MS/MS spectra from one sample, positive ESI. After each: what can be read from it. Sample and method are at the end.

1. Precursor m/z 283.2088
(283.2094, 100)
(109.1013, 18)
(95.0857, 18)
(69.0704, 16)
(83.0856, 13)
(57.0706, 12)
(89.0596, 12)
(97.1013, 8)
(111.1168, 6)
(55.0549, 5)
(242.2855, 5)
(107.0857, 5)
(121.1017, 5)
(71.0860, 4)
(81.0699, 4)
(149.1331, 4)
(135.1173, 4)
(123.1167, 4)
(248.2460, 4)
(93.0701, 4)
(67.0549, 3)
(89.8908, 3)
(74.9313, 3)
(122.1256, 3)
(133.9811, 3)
Fragments with one fitting formula: 149.1331 C11H17+, 135.1173 C10H15+, 123.1167 C9H15+, 121.1017 C9H13+, 111.1168 C8H15+, 109.1013 C8H13+, 107.0857 C8H11+, 97.1013 C7H13+, 95.0857 C7H11+, 93.0701 C7H9+, 83.0856 C6H11+, 81.0699 C6H9+, 71.0860 C5H11+, 69.0704 C5H9+, 67.0549 C5H7+, 57.0706 C4H9+, 55.0549 C4H7+. Ranked ion formulas (unconfirmed): C17H31OS+, score 0.30. tR 132 s.

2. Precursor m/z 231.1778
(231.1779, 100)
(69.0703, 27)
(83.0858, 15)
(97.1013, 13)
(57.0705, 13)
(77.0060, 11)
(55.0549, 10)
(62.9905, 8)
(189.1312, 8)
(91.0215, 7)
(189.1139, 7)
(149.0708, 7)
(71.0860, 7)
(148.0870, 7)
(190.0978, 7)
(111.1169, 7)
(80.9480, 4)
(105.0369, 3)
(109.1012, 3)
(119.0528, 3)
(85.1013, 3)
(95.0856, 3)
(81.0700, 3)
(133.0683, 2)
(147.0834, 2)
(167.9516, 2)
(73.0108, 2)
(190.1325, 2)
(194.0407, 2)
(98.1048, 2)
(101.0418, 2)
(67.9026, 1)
Likely formula C13H26OS ([M+H]+, ion C13H27OS+). Estimated probability 0.75. tR 123 s.
Peaks: 231.1779 = C13H27OS+ (precursor); 189.1312 = C10H21OS+ loss of C3H6; 147.0834 = C7H15OS+ loss of C6H12; 133.0683 = C6H13OS+ loss of C7H14; 119.0528 = C5H11OS+ loss of C8H16; 111.1169 = C8H15+ loss of C5H12OS; 109.1012 = C8H13+ loss of C5H14OS; 105.0369 = C4H9OS+ loss of C9H18; 101.0418 = C5H9S+ loss of C8H18O; 97.1013 = C7H13+ loss of C6H14OS; 95.0856 = C7H11+ loss of C6H16OS; 91.0215 = C3H7OS+ loss of C10H20; 85.1013 = C6H13+ loss of C7H14OS; 83.0858 = C6H11+ loss of C7H16OS; 81.0700 = C6H9+ loss of C7H18OS; 77.0060 = C2H5OS+ loss of C11H22; 73.0108 = C3H5S+ loss of C10H22O; 71.0860 = C5H11+ loss of C8H16OS; 69.0703 = C5H9+ loss of C8H18OS; 62.9905 = CH3OS+ loss of C12H24; 57.0705 = C4H9+ loss of C9H18OS; 55.0549 = C4H7+ loss of C9H20OS
Structure candidates for C13H26OS [M+H]+, most likely first: 1-sulfinyltridecane, CCCCCCCCCCCCC=S=O (10%); something else (90%)

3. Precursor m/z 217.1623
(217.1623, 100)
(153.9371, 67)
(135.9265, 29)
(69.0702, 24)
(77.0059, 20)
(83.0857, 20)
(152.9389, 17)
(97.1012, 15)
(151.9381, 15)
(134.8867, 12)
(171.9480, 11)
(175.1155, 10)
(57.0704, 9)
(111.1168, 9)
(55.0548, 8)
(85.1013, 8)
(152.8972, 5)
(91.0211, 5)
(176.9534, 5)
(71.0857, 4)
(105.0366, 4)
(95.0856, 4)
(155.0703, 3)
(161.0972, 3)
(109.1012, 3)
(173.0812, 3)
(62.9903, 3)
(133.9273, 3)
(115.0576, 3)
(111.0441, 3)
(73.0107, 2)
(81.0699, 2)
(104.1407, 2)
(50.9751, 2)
Likely formula C12H24OS ([M+H]+, ion C12H25OS+). tR 134 s.

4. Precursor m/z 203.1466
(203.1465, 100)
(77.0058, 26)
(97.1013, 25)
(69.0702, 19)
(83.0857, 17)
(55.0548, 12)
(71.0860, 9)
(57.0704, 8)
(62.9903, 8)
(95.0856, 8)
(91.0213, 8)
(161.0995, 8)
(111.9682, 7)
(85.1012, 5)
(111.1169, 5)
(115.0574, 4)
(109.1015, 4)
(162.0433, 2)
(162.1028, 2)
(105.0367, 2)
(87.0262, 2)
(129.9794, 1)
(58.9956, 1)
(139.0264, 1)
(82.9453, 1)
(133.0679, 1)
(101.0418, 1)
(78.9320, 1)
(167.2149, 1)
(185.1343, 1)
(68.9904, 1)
Likely formula C11H22OS ([M+H]+, ion C11H23OS+). Estimated probability 0.75. tR 135 s.
Peaks: 203.1465 = C11H23OS+ (precursor); 161.0995 = C8H17OS+ loss of C3H6; 133.0679 = C6H13OS+ loss of C5H10; 115.0574 = C6H11S+ loss of C5H12O; 111.1169 = C8H15+ loss of C3H8OS; 109.1015 = C8H13+ loss of C3H10OS; 105.0367 = C4H9OS+ loss of C7H14; 101.0418 = C5H9S+ loss of C6H14O; 97.1013 = C7H13+ loss of C4H10OS; 95.0856 = C7H11+ loss of C4H12OS; 91.0213 = C3H7OS+ loss of C8H16; 87.0262 = C4H7S+ loss of C7H16O; 85.1012 = C6H13+ loss of C5H10OS; 83.0857 = C6H11+ loss of C5H12OS; 77.0058 = C2H5OS+ loss of C9H18; 71.0860 = C5H11+ loss of C6H12OS; 69.0702 = C5H9+ loss of C6H14OS; 62.9903 = CH3OS+ loss of C10H20; 58.9956 = C2H3S+ loss of C9H20O; 57.0704 = C4H9+ loss of C7H14OS; 55.0548 = C4H7+ loss of C7H16OS

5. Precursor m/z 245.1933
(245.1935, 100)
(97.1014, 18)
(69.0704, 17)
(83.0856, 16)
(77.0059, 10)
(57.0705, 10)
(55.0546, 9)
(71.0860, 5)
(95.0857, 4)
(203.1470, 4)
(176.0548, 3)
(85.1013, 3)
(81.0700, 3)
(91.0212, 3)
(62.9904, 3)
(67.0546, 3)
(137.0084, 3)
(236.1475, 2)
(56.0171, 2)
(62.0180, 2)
Likely formula C14H28OS ([M+H]+, ion C14H29OS+). Estimated probability 0.77. tR 133 s.
Peaks: 245.1935 = C14H29OS+ (precursor); 203.1470 = C11H23OS+ loss of C3H6; 97.1014 = C7H13+ loss of C7H16OS; 95.0857 = C7H11+ loss of C7H18OS; 91.0212 = C3H7OS+ loss of C11H22; 85.1013 = C6H13+ loss of C8H16OS; 83.0856 = C6H11+ loss of C8H18OS; 81.0700 = C6H9+ loss of C8H20OS; 77.0059 = C2H5OS+ loss of C12H24; 71.0860 = C5H11+ loss of C9H18OS; 69.0704 = C5H9+ loss of C9H20OS; 67.0546 = C5H7+ loss of C9H22OS; 62.9904 = CH3OS+ loss of C13H26; 57.0705 = C4H9+ loss of C10H20OS; 55.0546 = C4H7+ loss of C10H22OS

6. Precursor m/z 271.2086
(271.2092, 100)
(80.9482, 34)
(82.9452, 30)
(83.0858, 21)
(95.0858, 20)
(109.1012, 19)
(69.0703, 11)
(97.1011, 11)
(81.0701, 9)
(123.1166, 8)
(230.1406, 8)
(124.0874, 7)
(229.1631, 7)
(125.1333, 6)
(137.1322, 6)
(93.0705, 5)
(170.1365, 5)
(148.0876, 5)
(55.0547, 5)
Fragments with one fitting formula: 137.1322 C10H17+, 125.1333 C9H17+, 123.1166 C9H15+, 109.1012 C8H13+, 97.1011 C7H13+, 95.0858 C7H11+, 83.0858 C6H11+, 81.0701 C6H9+, 69.0703 C5H9+, 55.0547 C4H7+. tR 136 s.

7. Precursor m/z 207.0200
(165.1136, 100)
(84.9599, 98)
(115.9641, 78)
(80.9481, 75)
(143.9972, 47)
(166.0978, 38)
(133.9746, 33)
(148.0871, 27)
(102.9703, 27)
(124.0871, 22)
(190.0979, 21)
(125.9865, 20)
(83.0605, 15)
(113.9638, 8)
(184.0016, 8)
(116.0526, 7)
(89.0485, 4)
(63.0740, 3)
Reads as calcium adduct ion (CaC8H9NO3+). Estimated probability 0.66. tR 128 s.

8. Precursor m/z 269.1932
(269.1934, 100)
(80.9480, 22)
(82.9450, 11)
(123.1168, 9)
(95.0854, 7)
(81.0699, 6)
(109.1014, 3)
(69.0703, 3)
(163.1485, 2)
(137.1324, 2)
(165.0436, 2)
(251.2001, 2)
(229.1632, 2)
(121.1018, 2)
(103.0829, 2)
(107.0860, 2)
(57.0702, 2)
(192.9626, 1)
Fragments with one fitting formula: 163.1485 C12H19+, 137.1324 C10H17+, 123.1168 C9H15+, 121.1018 C9H13+, 109.1014 C8H13+, 107.0860 C8H11+, 95.0854 C7H11+, 81.0699 C6H9+, 69.0703 C5H9+, 57.0702 C4H9+. tR 125 s.

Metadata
Acquired on: Q Exactive
Method: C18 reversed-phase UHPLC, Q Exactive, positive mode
Run type: blank
Project: EMP 500 Metabolomics
Tags: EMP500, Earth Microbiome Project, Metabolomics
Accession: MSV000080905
